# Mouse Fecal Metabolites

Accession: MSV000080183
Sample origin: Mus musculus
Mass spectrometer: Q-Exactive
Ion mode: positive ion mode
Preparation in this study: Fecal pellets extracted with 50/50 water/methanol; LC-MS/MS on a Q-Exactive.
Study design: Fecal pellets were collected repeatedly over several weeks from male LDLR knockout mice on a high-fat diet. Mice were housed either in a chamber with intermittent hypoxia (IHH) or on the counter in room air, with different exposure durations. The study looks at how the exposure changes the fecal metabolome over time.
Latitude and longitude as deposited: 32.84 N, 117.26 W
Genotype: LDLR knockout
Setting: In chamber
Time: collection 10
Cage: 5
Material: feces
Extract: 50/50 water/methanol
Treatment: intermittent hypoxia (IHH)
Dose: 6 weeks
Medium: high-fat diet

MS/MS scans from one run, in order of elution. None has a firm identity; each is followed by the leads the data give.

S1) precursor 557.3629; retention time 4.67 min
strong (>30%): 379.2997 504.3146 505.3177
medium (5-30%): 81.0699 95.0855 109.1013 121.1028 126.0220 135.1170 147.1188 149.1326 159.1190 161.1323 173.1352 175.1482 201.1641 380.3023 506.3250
C29H53N2O6S+; most likely C29H49NO6S as [M+NH4]+. No structure assigned. Estimated probability 0.81.
Peak assignments: m/z 81.0699 C6H9+ | m/z 95.0855 C7H11+ | m/z 109.1013 C8H13+ | m/z 126.0220 C2H8NO3S+ | m/z 135.1170 C10H15+ | m/z 149.1326 C11H17+ | m/z 161.1323 C12H17+ | m/z 173.1352 C10H21S+ | m/z 175.1482 C13H19+ | m/z 201.1641 C15H21+ | m/z 504.3146 C29H46NO4S+ (2 H2O + NH3 lost)

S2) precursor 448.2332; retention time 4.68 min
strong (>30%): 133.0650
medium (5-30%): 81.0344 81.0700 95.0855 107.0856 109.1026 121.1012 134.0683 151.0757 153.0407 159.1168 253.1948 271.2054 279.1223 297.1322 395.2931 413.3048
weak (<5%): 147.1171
C24H34NO7+; most likely C24H30O7 as [M+NH4]+. No structure assigned. Estimated probability 0.84.
Peak assignments: m/z 81.0344 C5H5O+ | m/z 81.0700 C6H9+ | m/z 95.0855 C7H11+ | m/z 107.0856 C8H11+ | m/z 121.1012 C9H13+ | m/z 133.0650 C9H9O+ | m/z 147.1171 C11H15+ | m/z 151.0757 C9H11O2+ | m/z 159.1168 C12H15+ | m/z 253.1948 C19H25+ | m/z 271.2054 C19H27O+ | m/z 279.1223 C15H19O5+ | m/z 297.1322 C15H21O6+

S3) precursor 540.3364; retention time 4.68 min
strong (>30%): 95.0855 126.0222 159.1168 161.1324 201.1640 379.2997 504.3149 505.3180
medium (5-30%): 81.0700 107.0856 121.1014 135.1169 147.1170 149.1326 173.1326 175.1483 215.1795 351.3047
The ion is C29H50NO6S+. Class: Steroids and steroid derivatives. A better scan would help confirm this. Estimated probability 0.97.
Peak assignments: m/z 81.0700 C6H9+ | m/z 95.0855 C7H11+ | m/z 107.0856 C8H11+ | m/z 121.1014 C9H13+ | m/z 126.0222 C2H8NO3S+ | m/z 135.1169 C10H15+ | m/z 147.1170 C11H15+ | m/z 149.1326 C11H17+ | m/z 159.1168 C12H15+ | m/z 161.1324 C12H17+ | m/z 173.1326 C13H17+ | m/z 175.1483 C13H19+ | m/z 201.1640 C15H21+ | m/z 215.1795 C16H23+ | m/z 351.3047 C26H39+ | m/z 379.2997 C27H39O+ | m/z 504.3149 C29H46NO4S+ (2 H2O lost)

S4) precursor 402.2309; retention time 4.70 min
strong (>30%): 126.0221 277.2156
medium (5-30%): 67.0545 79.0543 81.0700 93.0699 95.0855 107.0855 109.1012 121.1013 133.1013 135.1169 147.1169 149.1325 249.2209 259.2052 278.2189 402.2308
A weak lead: FA 18:3;O amide of taurine, C20H35NO5S, [M+H]+. Estimated probability 0.62.
Peak assignments: m/z 67.0545 C5H7+ | m/z 79.0543 C6H7+ | m/z 81.0700 C6H9+ | m/z 93.0699 C7H9+ | m/z 95.0855 C7H11+ | m/z 107.0855 C8H11+ | m/z 109.1012 C8H13+ | m/z 121.1013 C9H13+ | m/z 126.0221 C2H8NO3S+ | m/z 133.1013 C10H13+ | m/z 135.1169 C10H15+ | m/z 147.1169 C11H15+ | m/z 149.1325 C11H17+ | m/z 249.2209 C17H29O+ | m/z 259.2052 C18H27O+ | m/z 277.2156 C18H29O2+ | m/z 402.2308 C20H36NO5S+ (precursor)

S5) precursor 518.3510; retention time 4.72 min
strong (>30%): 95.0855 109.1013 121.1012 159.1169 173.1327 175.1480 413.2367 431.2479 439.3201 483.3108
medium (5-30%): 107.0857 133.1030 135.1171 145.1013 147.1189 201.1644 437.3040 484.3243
Best ion formula, uncertain: C30H48NO6+. Estimated probability 0.53.
Peak assignments: m/z 95.0855 C7H11+ | m/z 107.0857 C8H11+ | m/z 109.1013 C8H13+ | m/z 121.1012 C9H13+ | m/z 135.1171 C10H15+ | m/z 145.1013 C11H13+ | m/z 159.1169 C12H15+ | m/z 173.1327 C13H17+ | m/z 175.1480 C13H19+ | m/z 201.1644 C15H21+ | m/z 437.3040 C29H41O3+ (CH7NO3 lost) | m/z 439.3201 C29H43O3+ (CH5NO3 lost) | m/z 483.3108 C30H43O5+ (H2O + NH3 lost)

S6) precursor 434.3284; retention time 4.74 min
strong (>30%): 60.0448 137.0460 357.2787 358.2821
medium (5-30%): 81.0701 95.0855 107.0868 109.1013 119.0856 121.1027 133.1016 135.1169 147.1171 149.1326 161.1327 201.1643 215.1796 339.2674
The ion is C26H44NO4+. A better scan would help confirm this. Estimated probability 0.93.
Peak assignments: m/z 81.0701 C6H9+ | m/z 95.0855 C7H11+ | m/z 107.0868 C8H11+ | m/z 109.1013 C8H13+ | m/z 119.0856 C9H11+ | m/z 133.1016 C10H13+ | m/z 135.1169 C10H15+ | m/z 147.1171 C11H15+ | m/z 149.1326 C11H17+ | m/z 161.1327 C12H17+ | m/z 201.1643 C15H21+ | m/z 215.1796 C16H23+ | m/z 339.2674 C24H35O+ (C2H9NO3 lost) | m/z 357.2787 C24H37O2+ (C2H7NO2 lost)

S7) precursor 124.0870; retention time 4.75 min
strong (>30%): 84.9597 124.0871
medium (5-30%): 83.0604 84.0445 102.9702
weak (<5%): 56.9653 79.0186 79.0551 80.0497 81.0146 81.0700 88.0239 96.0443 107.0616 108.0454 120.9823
Best ion formula, uncertain: C6H10N3+. This spectrum alone may not be enough to confirm it.

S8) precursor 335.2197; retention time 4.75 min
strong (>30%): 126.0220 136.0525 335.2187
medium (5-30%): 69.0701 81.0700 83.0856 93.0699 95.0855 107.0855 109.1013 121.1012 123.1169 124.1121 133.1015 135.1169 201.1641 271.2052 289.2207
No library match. Formula: undetermined. Neutral losses: CH2O2 + H2O to 271.2052. By mass alone: 135.1169 C10H15+, 133.1015 C10H13+, 124.1121 C8H14N+, 123.1169 C9H15+, 121.1012 C9H13+, 109.1013 C8H13+, 107.0855 C8H11+, 95.0855 C7H11+, 93.0699 C7H9+, 83.0856 C6H11+, 81.0700 C6H9+, 69.0701 C5H9+.
